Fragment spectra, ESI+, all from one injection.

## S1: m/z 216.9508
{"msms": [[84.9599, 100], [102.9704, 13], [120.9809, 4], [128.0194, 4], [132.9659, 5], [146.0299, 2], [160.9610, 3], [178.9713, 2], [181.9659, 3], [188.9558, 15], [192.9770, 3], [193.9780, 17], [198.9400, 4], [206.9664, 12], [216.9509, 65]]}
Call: Likely inorganic or metal-containing ion. RT 34 s.

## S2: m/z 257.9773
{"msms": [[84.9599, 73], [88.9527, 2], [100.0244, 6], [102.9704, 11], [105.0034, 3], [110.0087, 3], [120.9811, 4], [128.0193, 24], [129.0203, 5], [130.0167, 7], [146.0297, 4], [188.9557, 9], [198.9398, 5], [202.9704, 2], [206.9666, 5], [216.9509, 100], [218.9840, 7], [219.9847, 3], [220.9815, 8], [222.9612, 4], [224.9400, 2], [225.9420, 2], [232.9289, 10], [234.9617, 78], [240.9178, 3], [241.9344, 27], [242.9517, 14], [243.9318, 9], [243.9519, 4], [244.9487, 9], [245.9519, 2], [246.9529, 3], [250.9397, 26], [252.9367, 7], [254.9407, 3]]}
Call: Likely inorganic or metal-containing ion. RT 35 s.

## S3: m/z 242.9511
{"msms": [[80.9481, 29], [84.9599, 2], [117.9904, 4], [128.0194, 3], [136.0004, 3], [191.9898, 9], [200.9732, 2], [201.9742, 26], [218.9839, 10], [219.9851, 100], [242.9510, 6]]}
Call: Likely inorganic or metal-containing ion. RT 36 s.

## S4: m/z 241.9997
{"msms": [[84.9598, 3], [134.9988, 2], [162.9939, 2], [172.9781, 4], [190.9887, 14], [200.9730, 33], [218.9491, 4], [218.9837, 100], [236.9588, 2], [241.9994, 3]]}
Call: Likely inorganic or metal-containing ion. RT 33 s.

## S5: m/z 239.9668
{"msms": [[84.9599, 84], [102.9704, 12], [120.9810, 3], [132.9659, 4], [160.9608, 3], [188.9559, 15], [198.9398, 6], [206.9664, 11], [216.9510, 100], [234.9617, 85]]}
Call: Likely inorganic or metal-containing ion. RT 35 s.

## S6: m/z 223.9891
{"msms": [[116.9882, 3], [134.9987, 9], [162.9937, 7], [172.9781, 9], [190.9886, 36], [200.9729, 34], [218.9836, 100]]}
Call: Likely metal adduct ion. RT 33 s.

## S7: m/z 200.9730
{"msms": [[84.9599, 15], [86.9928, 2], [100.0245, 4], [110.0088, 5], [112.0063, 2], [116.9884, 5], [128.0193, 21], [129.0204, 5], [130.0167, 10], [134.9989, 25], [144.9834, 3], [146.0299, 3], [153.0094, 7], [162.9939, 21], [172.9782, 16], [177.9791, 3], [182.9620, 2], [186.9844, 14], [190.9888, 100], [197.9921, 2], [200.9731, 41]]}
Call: Reads as calcium adduct ion (CaC8H3NO3+). This scan alone may not settle the call. RT 34 s.

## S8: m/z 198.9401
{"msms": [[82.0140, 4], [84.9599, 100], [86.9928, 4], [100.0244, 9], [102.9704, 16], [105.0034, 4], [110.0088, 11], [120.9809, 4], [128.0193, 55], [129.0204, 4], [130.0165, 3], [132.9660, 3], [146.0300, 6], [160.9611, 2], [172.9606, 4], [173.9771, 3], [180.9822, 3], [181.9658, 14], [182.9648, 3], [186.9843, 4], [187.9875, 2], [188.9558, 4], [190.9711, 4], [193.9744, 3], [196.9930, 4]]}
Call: Likely inorganic or metal-containing ion. This scan alone may not settle the call. RT 34 s.

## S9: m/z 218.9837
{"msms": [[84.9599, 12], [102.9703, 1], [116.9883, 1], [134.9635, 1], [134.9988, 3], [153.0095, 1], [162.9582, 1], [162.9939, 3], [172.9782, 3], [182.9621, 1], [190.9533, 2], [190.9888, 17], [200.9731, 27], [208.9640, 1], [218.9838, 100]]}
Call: Likely inorganic or metal-containing ion. This scan alone may not settle the call. RT 34 s.

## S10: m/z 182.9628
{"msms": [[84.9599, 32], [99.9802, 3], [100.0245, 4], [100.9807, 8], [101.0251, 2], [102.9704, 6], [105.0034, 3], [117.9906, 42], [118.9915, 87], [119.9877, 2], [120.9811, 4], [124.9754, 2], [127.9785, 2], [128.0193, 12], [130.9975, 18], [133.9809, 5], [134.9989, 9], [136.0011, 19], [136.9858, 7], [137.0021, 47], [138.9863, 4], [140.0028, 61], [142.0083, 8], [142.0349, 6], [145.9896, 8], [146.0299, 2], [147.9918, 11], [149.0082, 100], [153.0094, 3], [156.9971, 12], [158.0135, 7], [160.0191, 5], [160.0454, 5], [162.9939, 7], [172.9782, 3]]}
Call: Likely inorganic or metal-containing ion. This scan alone may not settle the call. RT 36 s.

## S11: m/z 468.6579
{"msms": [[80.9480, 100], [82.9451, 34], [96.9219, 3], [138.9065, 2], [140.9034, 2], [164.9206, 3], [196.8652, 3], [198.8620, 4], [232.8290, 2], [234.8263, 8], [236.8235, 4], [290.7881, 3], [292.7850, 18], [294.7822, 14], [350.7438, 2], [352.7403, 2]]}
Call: Likely inorganic or metal-containing ion. RT 42 s.

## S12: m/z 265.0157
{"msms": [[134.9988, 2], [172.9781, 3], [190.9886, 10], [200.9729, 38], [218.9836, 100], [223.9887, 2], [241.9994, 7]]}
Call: Likely metal adduct ion. RT 34 s.

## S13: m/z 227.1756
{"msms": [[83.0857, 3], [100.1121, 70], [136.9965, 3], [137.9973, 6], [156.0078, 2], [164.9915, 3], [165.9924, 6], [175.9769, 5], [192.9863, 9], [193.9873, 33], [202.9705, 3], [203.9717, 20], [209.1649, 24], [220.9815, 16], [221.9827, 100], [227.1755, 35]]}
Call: Composition C12H23N2O2+; not identified further. This scan alone may not settle the call. Some main peaks are unassigned, so the spectrum may be mixed. RT 32 s.

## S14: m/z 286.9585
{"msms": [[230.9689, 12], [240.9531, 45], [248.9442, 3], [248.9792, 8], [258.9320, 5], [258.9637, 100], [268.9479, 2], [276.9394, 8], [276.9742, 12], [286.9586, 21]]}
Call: Likely inorganic or metal-containing ion. RT 33 s.

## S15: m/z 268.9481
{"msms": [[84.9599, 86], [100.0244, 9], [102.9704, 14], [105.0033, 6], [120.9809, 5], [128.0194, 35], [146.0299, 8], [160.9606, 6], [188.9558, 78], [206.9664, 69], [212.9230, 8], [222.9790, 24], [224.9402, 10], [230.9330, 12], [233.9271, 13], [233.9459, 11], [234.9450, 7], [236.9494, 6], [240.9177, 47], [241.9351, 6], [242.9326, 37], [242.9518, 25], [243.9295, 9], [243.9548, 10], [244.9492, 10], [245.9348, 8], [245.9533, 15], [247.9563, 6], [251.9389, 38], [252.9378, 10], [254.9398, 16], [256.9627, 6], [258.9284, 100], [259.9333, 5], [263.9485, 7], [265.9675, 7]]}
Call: Likely inorganic or metal-containing ion. RT 35 s.

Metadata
Source given for the study: environmental samples
MS platform: Q Exactive
Sample: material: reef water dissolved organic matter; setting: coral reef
Data set: Moorea2021 Diel PearlJam Recharge
MassIVE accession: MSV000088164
